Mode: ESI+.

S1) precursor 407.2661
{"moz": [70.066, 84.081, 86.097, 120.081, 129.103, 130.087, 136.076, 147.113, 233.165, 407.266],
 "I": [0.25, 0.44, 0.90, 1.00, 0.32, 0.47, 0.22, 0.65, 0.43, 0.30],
 "ann": ["C4H8N+", "C5H10N+", "C5H12N+", "C8H10N+", "C6H13N2O+", "C6H12NO2+", "C8H10NO+", "C6H15N2O2+", "C14H21N2O+", "C21H35N4O4+ precursor"]}
Annotation?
[M+H]+ of C21H34N4O4; a weak lead is FIK, CCC(C)C(NC(=O)C(N)Cc1ccccc1)C(=O)NC(CCCCN)C(=O)O or something close to it. Likely class: Polypeptides. Estimated probability 0.53. Elutes at 0.8 min.
Chance of each structure for C21H34N4O4 [M+H]+: phenylalanylleucyllysine, CC(C)CC(NC(=O)C(N)Cc1ccccc1)C(=O)NC(CCCCN)C(=O)O (0.19); FIK, CCC(C)C(NC(=O)C(N)Cc1ccccc1)C(=O)NC(CCCCN)C(=O)O (0.13); leucylphenylalanyllysine, CC(C)CC(N)C(=O)NC(Cc1ccccc1)C(=O)NC(CCCCN)C(=O)O (0.03); other (0.65)

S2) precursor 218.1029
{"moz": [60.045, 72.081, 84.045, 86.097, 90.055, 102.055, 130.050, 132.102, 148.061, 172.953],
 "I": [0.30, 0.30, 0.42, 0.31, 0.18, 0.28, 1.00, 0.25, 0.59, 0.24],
 "ann": ["C2H6NO+", "C4H10N+", "C4H6NO+", "C5H12N+", "C3H8NO2+", "C4H8NO2+", "C5H8NO3+ (C4H8O2 lost)", "C6H14NO2+ (C3H2O3 lost)", "C5H10NO4+ (C4H6O lost)", ""]}
Best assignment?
Tentatively 2-(butanoylamino)pentanedioic acid, CCCC(=O)NC(CCC(=O)O)C(=O)O (C9H15NO5, [M+H]+). Likely class: Carboxylic acids and derivatives. Estimated probability 0.64. Elutes at 0.8 min.
Chance of each structure for C9H15NO5 [M+H]+: 2-(butanoylamino)pentanedioic acid, CCCC(=O)NC(CCC(=O)O)C(=O)O (0.64); other (0.36)

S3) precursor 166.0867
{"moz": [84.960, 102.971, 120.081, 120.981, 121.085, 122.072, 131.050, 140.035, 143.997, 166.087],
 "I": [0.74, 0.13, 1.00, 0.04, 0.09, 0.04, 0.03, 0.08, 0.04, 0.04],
 "ann": ["", "", "C8H10N+ (CH2O2 lost)", "", "", "", "", "", "", "C9H12NO2+ precursor"]}
What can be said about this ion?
Tentatively Phenylalanine, NC(Cc1ccccc1)C(=O)O (C9H11NO2, [M+H]+). Likely class: Carboxylic acids and derivatives. Estimated probability 0.59. Elutes at 0.9 min.
Chance of each structure for C9H11NO2 [M+H]+: Phenylalanine, NC(Cc1ccccc1)C(=O)O (0.59); other (0.41)

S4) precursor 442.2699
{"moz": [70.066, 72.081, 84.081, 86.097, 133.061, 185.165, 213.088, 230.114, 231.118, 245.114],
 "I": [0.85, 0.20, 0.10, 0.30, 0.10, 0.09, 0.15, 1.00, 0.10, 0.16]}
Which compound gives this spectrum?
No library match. Candidate ion formulas, none certain: C25H36N3O4+ 0.13. Fragments with one fitting formula: 86.097 C5H12N+, 84.081 C5H10N+, 72.081 C4H10N+, 70.066 C4H8N+. Elutes at 0.9 min.

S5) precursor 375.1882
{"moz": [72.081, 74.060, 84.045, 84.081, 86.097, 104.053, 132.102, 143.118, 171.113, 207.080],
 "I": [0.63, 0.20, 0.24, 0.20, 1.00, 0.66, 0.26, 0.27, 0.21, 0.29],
 "ann": ["C4H10N+", "C3H8NO+", "C4H6NO+", "C5H10N+", "C5H12N+", "", "C6H14NO2+", "C7H15N2O+", "C8H15N2O2+", ""]}
Best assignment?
[M+H]+ of C15H26N4O7; a weak lead is Asn-Glu-Ile, CCC(C)C(NC(=O)C(CCC(=O)O)NC(=O)C(N)CC(N)=O)C(=O)O or something close to it. A better scan would help confirm this. Estimated probability 0.51. Elutes at 0.9 min.

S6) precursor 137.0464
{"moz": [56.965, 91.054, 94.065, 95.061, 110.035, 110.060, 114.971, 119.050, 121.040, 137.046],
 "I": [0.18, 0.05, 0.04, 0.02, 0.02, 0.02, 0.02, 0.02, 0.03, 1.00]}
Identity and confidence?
Tentative composition C5H5N4O+. Elutes at 0.9 min.

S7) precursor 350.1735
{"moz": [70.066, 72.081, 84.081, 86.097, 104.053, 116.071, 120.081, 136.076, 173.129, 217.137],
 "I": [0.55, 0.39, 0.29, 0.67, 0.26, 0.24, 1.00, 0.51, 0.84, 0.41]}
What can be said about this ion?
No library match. No formula scored well. Fragments with one fitting formula: 173.129 C8H17N2O2+, 136.076 C8H10NO+, 120.081 C8H10N+, 116.071 C5H10NO2+, 86.097 C5H12N+, 84.081 C5H10N+, 72.081 C4H10N+, 70.066 C4H8N+. Elutes at 1.0 min.

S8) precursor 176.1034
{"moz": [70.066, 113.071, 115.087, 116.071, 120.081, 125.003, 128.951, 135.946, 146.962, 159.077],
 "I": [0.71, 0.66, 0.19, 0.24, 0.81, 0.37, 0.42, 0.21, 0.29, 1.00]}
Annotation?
Tentatively Citrulline, NC(=O)NCCCC(N)C(=O)O (C6H13N3O3, [M+H]+). Some main peaks are unassigned, so the spectrum may be mixed. Elutes at 1.0 min.

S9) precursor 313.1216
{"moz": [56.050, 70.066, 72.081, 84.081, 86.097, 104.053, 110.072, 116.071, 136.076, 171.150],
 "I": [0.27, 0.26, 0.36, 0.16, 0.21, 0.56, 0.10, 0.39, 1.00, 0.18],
 "ann": ["C3H6N+", "C4H8N+", "C4H10N+", "C5H10N+", "C5H12N+", "C4H10NS+", "", "C5H10NO2+", "C8H10NO+", ""]}
Identity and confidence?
[M+H]+ of C14H20N2O4S; probably Methionyl-tyrosine, CSCCC(N)C(=O)NC(Cc1ccc(O)cc1)C(=O)O or a near isomer. Likely class: Carboxylic acids and derivatives. Estimated probability 0.75. Elutes at 1.0 min.
Chance of each structure for C14H20N2O4S [M+H]+: Methionyl-tyrosine, CSCCC(N)C(=O)NC(Cc1ccc(O)cc1)C(=O)O (0.75); other (0.25)

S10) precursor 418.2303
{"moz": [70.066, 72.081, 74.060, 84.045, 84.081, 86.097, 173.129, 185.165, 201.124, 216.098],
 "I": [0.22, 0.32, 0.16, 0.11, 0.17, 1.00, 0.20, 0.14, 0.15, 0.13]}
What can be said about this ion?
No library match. Candidate ion formulas, none certain: C17H32N5O7+ 0.42. Fragments with one fitting formula: 173.129 C8H17N2O2+, 86.097 C5H12N+, 84.081 C5H10N+, 84.045 C4H6NO+, 74.060 C3H8NO+, 72.081 C4H10N+, 70.066 C4H8N+. Elutes at 1.1 min.

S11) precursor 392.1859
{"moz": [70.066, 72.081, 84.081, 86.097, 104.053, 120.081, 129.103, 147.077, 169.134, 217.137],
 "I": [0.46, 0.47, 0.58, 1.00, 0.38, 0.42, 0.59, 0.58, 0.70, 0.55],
 "ann": ["C4H8N+", "C4H10N+", "C5H10N+", "C5H12N+", "C4H10NS+", "C8H10N+", "C6H13N2O+", "C5H11N2O3+", "C9H17N2O+", "C10H21N2OS+"]}
Best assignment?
[M+H]+ of C16H29N3O6S; a weak lead is Leu-Met-Glu, CSCCC(NC(=O)C(N)CC(C)C)C(=O)NC(CCC(=O)O)C(=O)O or something close to it. Estimated probability 0.52. Elutes at 1.1 min.
Chance of each structure for C16H29N3O6S [M+H]+: Leu-Met-Glu, CSCCC(NC(=O)C(N)CC(C)C)C(=O)NC(CCC(=O)O)C(=O)O (0.14); other (0.86)

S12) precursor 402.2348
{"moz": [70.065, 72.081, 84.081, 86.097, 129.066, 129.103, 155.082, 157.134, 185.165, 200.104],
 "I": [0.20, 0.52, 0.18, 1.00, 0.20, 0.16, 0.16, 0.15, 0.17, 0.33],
 "ann": ["C4H8N+", "C4H10N+", "C5H10N+", "C5H12N+", "C5H9N2O2+", "C6H13N2O+", "C7H11N2O2+", "C8H17N2O+", "C10H21N2O+", "C8H14N3O3+"]}
Annotation?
Tentative composition C17H32N5O6+. This ion alone may not settle the call. Estimated probability 0.71. Elutes at 1.1 min.

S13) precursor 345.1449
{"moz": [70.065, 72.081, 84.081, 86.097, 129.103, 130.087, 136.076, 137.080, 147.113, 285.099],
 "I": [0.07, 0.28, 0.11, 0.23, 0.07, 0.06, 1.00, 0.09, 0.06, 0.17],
 "ann": ["C4H8N+", "C4H10N+", "C5H10N+", "C5H12N+", "C6H13N2O+", "C6H12NO2+", "C8H10NO+", "", "C6H15N2O2+", ""]}
What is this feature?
[M+H]+ of C18H20N2O5; probably Tyr-Tyr, NC(Cc1ccc(O)cc1)C(=O)NC(Cc1ccc(O)cc1)C(=O)O or a near isomer. Likely class: Carboxylic acids and derivatives. Estimated probability 0.89. Elutes at 1.2 min.
Chance of each structure for C18H20N2O5 [M+H]+: Tyr-Tyr, NC(Cc1ccc(O)cc1)C(=O)NC(Cc1ccc(O)cc1)C(=O)O (0.89); other (0.11)

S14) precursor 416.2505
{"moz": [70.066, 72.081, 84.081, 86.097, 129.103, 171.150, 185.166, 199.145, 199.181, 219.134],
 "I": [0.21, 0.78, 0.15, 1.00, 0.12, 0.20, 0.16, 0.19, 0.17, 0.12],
 "ann": ["C4H8N+", "C4H10N+", "C5H10N+", "C5H12N+", "C6H13N2O+", "C9H19N2O+", "C10H21N2O+", "C10H19N2O2+", "C11H23N2O+", "C9H19N2O4+"]}
Identity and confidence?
Likely formula C18H33N5O6 ([M+H]+, ion C18H34N5O6+). Estimated probability 0.87. Elutes at 1.3 min.

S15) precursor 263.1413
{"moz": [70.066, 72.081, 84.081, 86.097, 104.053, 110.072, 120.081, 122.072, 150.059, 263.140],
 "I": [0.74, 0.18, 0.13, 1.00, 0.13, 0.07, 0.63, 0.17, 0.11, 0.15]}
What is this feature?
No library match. No formula scored well. Fragments with one fitting formula: 120.081 C8H10N+, 86.097 C5H12N+, 84.081 C5H10N+, 72.081 C4H10N+, 70.066 C4H8N+. Elutes at 1.5 min.

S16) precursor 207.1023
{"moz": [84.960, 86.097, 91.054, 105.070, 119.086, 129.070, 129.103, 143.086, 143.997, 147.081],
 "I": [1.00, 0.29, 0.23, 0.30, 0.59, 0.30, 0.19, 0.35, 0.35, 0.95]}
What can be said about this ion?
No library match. No formula scored well. Mass differences fit C2H4O2 to 147.081, CH2O2 + H2O to 143.086. Fragments with one fitting formula: 143.086 C11H11+, 129.103 C6H13N2O+, 129.070 C10H9+, 119.086 C9H11+, 105.070 C8H9+, 91.054 C7H7+, 86.097 C5H12N+. Elutes at 1.5 min.

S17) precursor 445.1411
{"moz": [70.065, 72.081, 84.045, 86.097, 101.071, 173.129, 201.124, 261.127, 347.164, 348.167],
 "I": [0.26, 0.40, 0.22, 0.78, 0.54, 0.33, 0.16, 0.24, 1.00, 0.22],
 "ann": ["C4H8N+", "C4H10N+", "C4H6NO+", "C5H12N+", "C4H9N2O+", "C8H17N2O2+", "C9H17N2O3+", "C11H21N2O3S+", "C15H27N2O5S+ (H3PO4 lost)", ""]}
What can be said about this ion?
Likely formula C15H29N2O9PS ([M+H]+, ion C15H30N2O9PS+). Estimated probability 0.70. Elutes at 1.6 min.

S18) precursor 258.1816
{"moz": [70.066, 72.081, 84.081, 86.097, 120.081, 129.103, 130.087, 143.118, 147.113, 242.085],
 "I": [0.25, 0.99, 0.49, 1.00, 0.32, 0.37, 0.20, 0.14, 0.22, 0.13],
 "ann": ["C4H8N+", "C4H10N+", "C5H10N+", "C5H12N+", "C8H10N+", "C6H13N2O+", "C6H12NO2+", "C7H15N2O+", "C6H15N2O2+", ""]}
What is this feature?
Tentative composition C12H24N3O3+. This ion alone may not settle the call. Estimated probability 0.84. Elutes at 1.6 min.

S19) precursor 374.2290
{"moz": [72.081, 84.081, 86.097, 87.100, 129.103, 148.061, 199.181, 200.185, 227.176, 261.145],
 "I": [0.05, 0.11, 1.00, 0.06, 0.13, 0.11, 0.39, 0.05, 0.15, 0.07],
 "ann": ["C4H10N+", "C5H10N+", "C5H12N+", "", "C6H13N2O+", "C5H10NO4+", "C11H23N2O+", "", "C12H23N2O2+", "C11H21N2O5+"]}
Which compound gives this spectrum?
[M+H]+ of C17H31N3O6; a weak lead is Ile-Ile-Glu, CCC(C)C(N)C(=O)NC(C(=O)NC(CCC(=O)O)C(=O)O)C(C)CC or something close to it. Estimated probability 0.51. Elutes at 1.7 min.
Chance of each structure for C17H31N3O6 [M+H]+: Ile-Ile-Glu, CCC(C)C(N)C(=O)NC(C(=O)NC(CCC(=O)O)C(=O)O)C(C)CC (0.16); Leu-Leu-Glu, CC(C)CC(N)C(=O)NC(CC(C)C)C(=O)NC(CCC(=O)O)C(=O)O (0.10); Ile-Leu-Glu, CCC(C)C(N)C(=O)NC(CC(C)C)C(=O)NC(CCC(=O)O)C(=O)O (0.07); Leu-Ile-Glu, CCC(C)C(NC(=O)C(N)CC(C)C)C(=O)NC(CCC(=O)O)C(=O)O (0.05); other (0.62)

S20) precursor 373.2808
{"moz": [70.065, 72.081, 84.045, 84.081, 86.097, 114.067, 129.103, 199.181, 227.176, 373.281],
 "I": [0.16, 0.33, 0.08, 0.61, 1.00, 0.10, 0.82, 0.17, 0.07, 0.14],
 "ann": ["C4H8N+", "C4H10N+", "C4H6NO+", "C5H10N+", "C5H12N+", "C4H8N3O+", "C6H13N2O+", "C11H23N2O+", "C12H23N2O2+", "C18H37N4O4+ precursor"]}
What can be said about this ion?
[M+H]+ of C18H36N4O4; a weak lead is Lys-Ile-Leu, CCC(C)C(NC(=O)C(N)CCCCN)C(=O)NC(CC(C)C)C(=O)O or something close to it. Likely class: Polypeptides. Estimated probability 0.52. Elutes at 1.7 min.

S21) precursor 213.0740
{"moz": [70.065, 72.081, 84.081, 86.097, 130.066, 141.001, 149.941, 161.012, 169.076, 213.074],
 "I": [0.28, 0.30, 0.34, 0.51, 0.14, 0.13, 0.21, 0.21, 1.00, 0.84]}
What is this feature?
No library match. No formula scored well. Fragments with one fitting formula: 70.065 C4H8N+. Elutes at 1.8 min.

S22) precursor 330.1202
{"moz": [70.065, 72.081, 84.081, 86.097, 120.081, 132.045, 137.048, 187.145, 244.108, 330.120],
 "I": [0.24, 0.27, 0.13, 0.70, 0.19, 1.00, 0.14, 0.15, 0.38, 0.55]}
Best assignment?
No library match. No formula scored well. Fragments with one fitting formula: 120.081 C8H10N+, 86.097 C5H12N+, 84.081 C5H10N+, 72.081 C4H10N+, 70.065 C4H8N+. Elutes at 1.9 min.

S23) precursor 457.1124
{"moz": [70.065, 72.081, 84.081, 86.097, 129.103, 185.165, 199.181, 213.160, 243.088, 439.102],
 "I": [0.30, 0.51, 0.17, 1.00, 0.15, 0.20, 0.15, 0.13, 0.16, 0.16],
 "ann": ["C4H8N+", "C4H10N+", "C5H10N+", "C5H12N+", "C6H13N2O+", "", "", "", "", "C17H20N4O8P+ (H2O lost)"]}
What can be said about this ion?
Tentatively flavin mononucleotide, Cc1cc2nc3c(O)nc(=O)nc-3n(CC(O)C(O)C(O)COP(=O)(O)O)c2cc1C (C17H21N4O9P, [M+H]+). Likely class: Pteridines and derivatives. Estimated probability 0.55. Elutes at 1.9 min.
Chance of each structure for C17H21N4O9P [M+H]+: flavin mononucleotide, Cc1cc2nc3c(O)nc(=O)nc-3n(CC(O)C(O)C(O)COP(=O)(O)O)c2cc1C (0.55); Cc1cc2nc3c(=O)[nH]c(=O)nc-3n(CC(O)C(OP(=O)(O)O)C(O)CO)c2cc1C (0.11); Cc1cc2nc3c(=O)[nH]c(=O)nc-3n(CC(O)C(O)C(CO)OP(=O)(O)O)c2cc1C (0.07); Cc1ccc2c(nc3c(=O)[nH]c(=O)nc-3n2CC(O)C(O)C(O)COP(=O)(O)O)c1C (0.06); Cc1cc2nc3c(=O)n(P(=O)(O)O)c(=O)nc-3n(CC(O)C(O)C(O)CO)c2cc1C (0.05); other (0.16)

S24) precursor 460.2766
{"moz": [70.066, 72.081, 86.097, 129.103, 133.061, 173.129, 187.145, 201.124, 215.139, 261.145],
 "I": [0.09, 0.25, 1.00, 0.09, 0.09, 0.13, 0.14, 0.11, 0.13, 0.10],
 "ann": ["C4H8N+", "C4H10N+", "C5H12N+", "C6H13N2O+", "C4H9N2O3+", "C8H17N2O2+", "C9H19N2O2+", "C9H17N2O3+", "C10H19N2O3+", "C11H21N2O5+"]}
Which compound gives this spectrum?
Likely formula C20H37N5O7 ([M+H]+, ion C20H38N5O7+). Estimated probability 0.81. Elutes at 1.9 min.

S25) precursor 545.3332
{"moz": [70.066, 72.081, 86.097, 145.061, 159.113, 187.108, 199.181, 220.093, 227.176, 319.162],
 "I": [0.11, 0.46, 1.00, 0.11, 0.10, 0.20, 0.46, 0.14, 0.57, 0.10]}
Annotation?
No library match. No formula scored well. Fragments with one fitting formula: 159.113 C7H15N2O2+, 145.061 C5H9N2O3+, 86.097 C5H12N+, 72.081 C4H10N+, 70.066 C4H8N+. Elutes at 1.9 min.

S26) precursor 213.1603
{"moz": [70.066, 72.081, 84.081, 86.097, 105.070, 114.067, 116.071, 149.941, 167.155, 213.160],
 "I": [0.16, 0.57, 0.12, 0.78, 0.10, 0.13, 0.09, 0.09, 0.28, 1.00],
 "ann": ["C4H8N+", "C4H10N+", "C5H10N+", "C5H12N+", "C8H9+", "", "C5H10NO2+ (C6H11N lost)", "", "C10H19N2+ (CH2O2 lost)", "C11H21N2O2+ precursor"]}
What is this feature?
Likely formula C11H20N2O2 ([M+H]+, ion C11H21N2O2+). Estimated probability 0.78. Elutes at 2.0 min.

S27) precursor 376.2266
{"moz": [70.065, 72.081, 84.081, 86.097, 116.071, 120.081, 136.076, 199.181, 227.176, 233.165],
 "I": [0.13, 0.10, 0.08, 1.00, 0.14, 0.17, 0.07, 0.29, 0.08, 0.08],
 "ann": ["C4H8N+", "C4H10N+", "C5H10N+", "C5H12N+", "C5H10NO2+", "C8H10N+", "C8H10NO+", "C11H23N2O+", "C12H23N2O2+", "C14H21N2O+"]}
What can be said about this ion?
[M+H]+ of C17H33N3O4S; a weak lead is Leu-Ile-Met, CCC(C)C(NC(=O)C(N)CC(C)C)C(=O)NC(CCSC)C(=O)O or something close to it. Estimated probability 0.52. Elutes at 2.2 min.

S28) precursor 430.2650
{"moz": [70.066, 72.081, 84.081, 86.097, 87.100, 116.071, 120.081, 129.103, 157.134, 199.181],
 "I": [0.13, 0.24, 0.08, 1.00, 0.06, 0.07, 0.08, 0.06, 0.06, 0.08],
 "ann": ["C4H8N+", "C4H10N+", "C5H10N+", "C5H12N+", "", "C5H10NO2+", "C8H10N+", "C6H13N2O+", "C8H17N2O+", "C11H23N2O+"]}
What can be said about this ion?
Likely formula C19H35N5O6 ([M+H]+, ion C19H36N5O6+). Estimated probability 0.76. Elutes at 2.3 min.

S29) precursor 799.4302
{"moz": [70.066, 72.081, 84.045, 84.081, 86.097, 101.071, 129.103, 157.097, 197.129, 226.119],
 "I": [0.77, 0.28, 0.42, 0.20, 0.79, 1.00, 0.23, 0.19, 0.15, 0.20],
 "ann": ["C4H8N+", "C4H10N+", "C4H6NO+", "C5H10N+", "C5H12N+", "C4H9N2O+", "C6H13N2O+", "C7H13N2O2+", "C10H17N2O2+", "C10H16N3O3+"]}
Best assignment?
Likely formula C34H58N10O12 ([M+H]+, ion C34H59N10O12+). Estimated probability 0.89. Elutes at 2.3 min.

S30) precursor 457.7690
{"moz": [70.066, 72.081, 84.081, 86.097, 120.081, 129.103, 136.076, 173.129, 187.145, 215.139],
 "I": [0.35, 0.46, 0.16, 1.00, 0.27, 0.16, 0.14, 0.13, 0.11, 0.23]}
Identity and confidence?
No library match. No formula scored well. Fragments with one fitting formula: 173.129 C8H17N2O2+, 136.076 C8H10NO+, 129.103 C6H13N2O+, 120.081 C8H10N+, 86.097 C5H12N+, 84.081 C5H10N+, 72.081 C4H10N+, 70.066 C4H8N+. Elutes at 2.3 min.

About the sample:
Species: Mus musculus
Acquired on: Q-Exactive
Preparation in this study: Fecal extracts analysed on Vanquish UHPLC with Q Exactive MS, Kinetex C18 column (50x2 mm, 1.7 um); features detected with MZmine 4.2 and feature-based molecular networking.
Study design: Apoe knockout mice were fed a high fat high cholesterol or regular chow diet and exposed to intermittent hypoxia and hypercapnia or room air for 10 weeks. Fecal metabolomes were profiled longitudinally by LC-MS/MS to see how diet and gas exposure change the gut metabolome.
Sample: material: feces; genotype: Apoe knockout
Title: ApoEKO IHC mousegut
Repository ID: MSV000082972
